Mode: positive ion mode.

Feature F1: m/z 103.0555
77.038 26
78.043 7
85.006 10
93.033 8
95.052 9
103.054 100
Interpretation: Tentative composition C8H7+. Possibly formed in the source. Retention time: 294 s.

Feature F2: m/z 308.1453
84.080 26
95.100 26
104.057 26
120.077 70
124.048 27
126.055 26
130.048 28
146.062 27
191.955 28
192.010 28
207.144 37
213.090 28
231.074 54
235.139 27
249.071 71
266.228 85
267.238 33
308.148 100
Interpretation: Losses from the precursor: C3H9N to 249.071. Small ions: 84.080 C5H10N+. Formula: undetermined. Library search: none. Retention time: 292 s.

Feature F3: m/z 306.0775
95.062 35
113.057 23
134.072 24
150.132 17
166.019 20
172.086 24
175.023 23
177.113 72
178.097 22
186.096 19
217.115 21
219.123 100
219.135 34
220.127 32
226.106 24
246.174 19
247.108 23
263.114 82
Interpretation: Small ions: 95.062 C5H7N2+. Formula: undetermined. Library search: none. Retention time: 308 s.

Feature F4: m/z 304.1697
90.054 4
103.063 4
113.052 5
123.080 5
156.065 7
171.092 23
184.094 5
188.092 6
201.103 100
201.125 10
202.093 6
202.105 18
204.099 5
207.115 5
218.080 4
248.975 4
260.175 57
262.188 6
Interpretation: Losses from the precursor: CO2 to 260.175. Ranked ion formulas (unconfirmed): C14H27NO4P+ 0.35. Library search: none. Retention time: 271 s.

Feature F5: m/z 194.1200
77.044 4
83.057 5
87.045 5 C4H7O2+
107.048 53 C7H7O+ (C4H9NO lost)
107.057 21
118.041 4
133.065 8 C9H9O+ (C2H7NO lost)
135.044 100 C8H7O2+ (C3H9N lost)
135.066 12
136.048 13
136.062 5
149.026 4
174.973 4
194.118 22 C11H16NO2+ (precursor)
Interpretation: Likely formula C11H15NO2 ([M+H]+, ion C11H16NO2+). This scan alone may not settle the call. (p = 0.76). Retention time: 275 s.

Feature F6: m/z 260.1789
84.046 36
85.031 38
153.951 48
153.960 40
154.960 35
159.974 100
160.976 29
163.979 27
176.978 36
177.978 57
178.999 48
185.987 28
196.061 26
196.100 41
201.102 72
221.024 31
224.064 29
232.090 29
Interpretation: Losses from the precursor: C3H9N to 201.102. Small ions: 84.046 C4H6NO+. Formula: undetermined. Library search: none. Retention time: 272 s.

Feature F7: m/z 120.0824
77.041 5
91.055 31 C7H7+ (CH3N lost)
92.056 5
102.047 5
103.054 100 C8H7+ (NH3 lost)
104.048 5 C7H6N+ (CH4 lost)
118.084 28
118.098 5
120.080 34 C8H10N+ (precursor)
Interpretation: The ion is C8H10N+. This scan alone may not settle the call. (p = 0.98). Retention time: 291 s.

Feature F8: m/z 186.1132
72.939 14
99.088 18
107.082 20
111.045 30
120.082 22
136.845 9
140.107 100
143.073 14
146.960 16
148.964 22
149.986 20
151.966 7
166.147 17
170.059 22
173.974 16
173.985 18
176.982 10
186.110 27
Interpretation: Tentative composition C9H16NO3+. Retention time: 293 s.

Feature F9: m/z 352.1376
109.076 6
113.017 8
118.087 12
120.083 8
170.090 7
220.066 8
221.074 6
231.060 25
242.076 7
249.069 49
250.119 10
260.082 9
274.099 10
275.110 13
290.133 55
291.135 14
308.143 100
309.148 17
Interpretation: Losses from the precursor: CO2 to 308.143. Small ions: 118.087 C5H12NO2+. Formula: undetermined. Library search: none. Retention time: 292 s.

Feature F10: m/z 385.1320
88.021 39 C3H6NS+
88.042 5
90.952 4
97.029 7 C5H5O2+
134.028 41 C4H8NO2S+ from *SCCC(N)C(=O)O
135.031 5
136.061 100
139.039 5 C7H7O3+
196.933 5
219.745 5
250.071 8
250.124 5
251.074 5
283.840 4
299.899 5
316.866 5
338.942 5
385.134 11
Interpretation: Likely S-adenosylhomocysteine, Nc1ncnc2c1ncn2C1OC(CSCCC(N)C(=O)O)C(O)C1O (C14H20N6O5S, [M+H]+). (p = 0.84). Retention time: 227 s.
Chance of each structure for C14H20N6O5S [M+H]+: S-adenosylhomocysteine, Nc1ncnc2c1ncn2C1OC(CSCCC(N)C(=O)O)C(O)C1O: 0.84 | something else: 0.16

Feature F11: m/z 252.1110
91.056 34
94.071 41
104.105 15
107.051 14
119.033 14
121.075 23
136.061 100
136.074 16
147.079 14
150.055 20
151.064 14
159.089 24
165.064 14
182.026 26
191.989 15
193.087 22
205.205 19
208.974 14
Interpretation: Small ions: 104.105 C5H14NO+. Formula: undetermined. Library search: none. Retention time: 279 s.

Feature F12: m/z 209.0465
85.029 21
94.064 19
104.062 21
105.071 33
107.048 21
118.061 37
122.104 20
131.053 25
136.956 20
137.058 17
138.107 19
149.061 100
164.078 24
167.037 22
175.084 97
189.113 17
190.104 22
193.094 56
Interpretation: Tentative composition C10H9O5+. Much of the strong signal is not assigned to this ion. Retention time: 306 s.

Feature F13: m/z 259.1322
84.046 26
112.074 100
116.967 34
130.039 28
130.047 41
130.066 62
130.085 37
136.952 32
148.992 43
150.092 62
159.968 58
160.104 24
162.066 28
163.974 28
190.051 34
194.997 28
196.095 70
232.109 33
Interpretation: Small ions: 84.046 C4H6NO+. Formula: undetermined. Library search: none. Retention time: 285 s.

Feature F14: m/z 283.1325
84.045 17 C4H6NO+
91.054 29 C7H7+
110.036 8
130.048 14
130.067 6 C9H8N+
136.062 21 C4H10NO4+
137.059 100 C8H9O2+
138.062 11
153.040 37
154.021 8
154.091 15
155.093 6
156.996 6
220.092 5
236.093 7 C12H14NO4+ (CH5NO lost)
237.125 11 C12H17N2O3+ (CH2O2 lost)
266.101 36 C13H16NO5+ (NH3 lost)
267.126 5
Interpretation: Tentative composition C13H19N2O5+. (p = 0.58). Retention time: 310 s.
Chance of each structure for C13H18N2O5 [M+H]+: NC(=O)CCC(NCCc1ccc(O)c(O)c1)C(=O)O: 0.30 | NC(CCC(=O)NCCc1ccc(O)c(O)c1)C(=O)O: 0.17 | something else: 0.53

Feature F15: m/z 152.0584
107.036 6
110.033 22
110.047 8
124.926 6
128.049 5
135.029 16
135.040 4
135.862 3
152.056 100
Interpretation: The ion is C5H6N5O+. Retention time: 274 s.

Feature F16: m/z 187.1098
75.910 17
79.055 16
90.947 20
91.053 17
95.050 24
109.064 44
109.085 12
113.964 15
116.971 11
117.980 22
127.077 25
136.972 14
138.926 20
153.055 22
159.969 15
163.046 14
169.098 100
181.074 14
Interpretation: Losses from the precursor: H2O to 169.098. Ranked ion formulas (unconfirmed): C8H15N2O3+ 0.88. Top candidate: [M+H]+ of C8H14N2O3. If C8H15N2O3+: assigned ions: 169.098 C8H13N2O2+, 127.077 C7H11O2+, 109.064 C7H9O+, 95.050 C6H7O+, 91.053 C7H7+, 79.055 C6H7+. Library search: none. Retention time: 229 s.

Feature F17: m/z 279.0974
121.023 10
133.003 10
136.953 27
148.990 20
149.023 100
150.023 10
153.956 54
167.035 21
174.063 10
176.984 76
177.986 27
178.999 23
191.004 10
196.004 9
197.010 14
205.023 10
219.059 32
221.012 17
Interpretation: Likely metal adduct ion. (p = 0.58). Retention time: 251 s.

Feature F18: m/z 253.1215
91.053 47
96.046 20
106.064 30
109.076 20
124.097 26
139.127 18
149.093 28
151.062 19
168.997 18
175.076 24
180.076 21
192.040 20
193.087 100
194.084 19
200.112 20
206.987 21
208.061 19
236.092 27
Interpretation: Losses from the precursor: NH3 to 236.092, C2H7N to 208.061. Ranked ion formulas (unconfirmed): C12H17N2O4+ 0.81. Top candidate: [M+H]+ of C12H16N2O4. If C12H17N2O4+: main product ions: 236.092 C12H14NO4+, 208.061 C10H10NO4+, 193.087 C11H13O3+, 175.076 C11H11O2+, 149.093 C5H13N2O3+, 109.076 C6H9N2+, 106.064 C7H8N+, 96.046 C5H6NO+, 91.053 C7H7+. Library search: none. Retention time: 298 s.

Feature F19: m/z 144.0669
84.043 7 C4H6NO+ (C2H4O2 lost)
84.961 9
96.043 9
96.094 9
98.059 100 C5H8NO+ (CH2O2 lost)
99.062 11
100.073 12
117.059 8
120.982 11
131.968 9
135.048 14
142.171 7
144.069 26
Interpretation: Likely formula C6H9NO3 ([M+H]+, ion C6H10NO3+). (p = 0.89). Retention time: 243 s.

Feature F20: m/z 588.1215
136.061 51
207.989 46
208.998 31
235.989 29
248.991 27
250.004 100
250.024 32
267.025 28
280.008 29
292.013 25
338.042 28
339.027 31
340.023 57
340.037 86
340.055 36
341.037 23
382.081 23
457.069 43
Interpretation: Ranked ion formulas (unconfirmed): C30H22NO12+ 0.10. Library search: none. Retention time: 264 s.

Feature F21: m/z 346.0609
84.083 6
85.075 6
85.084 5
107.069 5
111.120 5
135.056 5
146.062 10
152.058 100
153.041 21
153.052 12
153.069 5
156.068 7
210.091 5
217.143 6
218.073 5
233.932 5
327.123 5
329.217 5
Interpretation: Tentative composition C10H13N5O7P+. Retention time: 204 s.

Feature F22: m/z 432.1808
94.065 8 C6H8N+
99.056 6 C4H7N2O+
107.051 6
114.049 5
120.082 76 C8H10N+
154.065 5 C11H8N+
166.087 100 C9H12NO2+
167.088 10
219.076 6 C11H11N2O3+
249.087 10 C12H13N2O4+
250.095 6
266.007 11
266.019 6
372.007 6
385.085 10
415.717 7
426.116 8
429.196 5
Interpretation: Tentative composition C21H26N3O7+. (p = 0.57). Retention time: 297 s.

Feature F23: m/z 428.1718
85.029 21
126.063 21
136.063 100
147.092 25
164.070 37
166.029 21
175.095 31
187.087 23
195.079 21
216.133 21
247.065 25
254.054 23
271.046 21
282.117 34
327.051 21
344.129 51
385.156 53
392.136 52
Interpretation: Formula: undetermined. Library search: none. Retention time: 281 s.

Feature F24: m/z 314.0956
97.028 25 C5H5O2+
136.062 100
137.064 8
164.056 15 C6H6N5O+
178.073 7 C7H8N5O+
179.038 4
296.080 8 C11H14N5O3S+ (H2O lost)
314.093 8 C11H16N5O4S+ (precursor)
Interpretation: Likely 5'-Deoxy-5'-(methylsulfinyl)adenosine, C[S+]([O-])CC1OC(n2cnc3c(N)ncnc32)C(O)C1O (C11H15N5O4S, [M+H]+). Class: 5'-deoxyribonucleosides. (p = 0.70). Retention time: 266 s.
Chance of each structure for C11H15N5O4S [M+H]+: 5'-Deoxy-5'-(methylsulfinyl)adenosine, C[S+]([O-])CC1OC(n2cnc3c(N)ncnc32)C(O)C1O: 0.70 | something else: 0.30

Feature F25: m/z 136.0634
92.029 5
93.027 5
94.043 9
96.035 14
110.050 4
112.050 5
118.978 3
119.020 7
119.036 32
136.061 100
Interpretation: The ion is C5H6N5+. Retention time: 261 s.
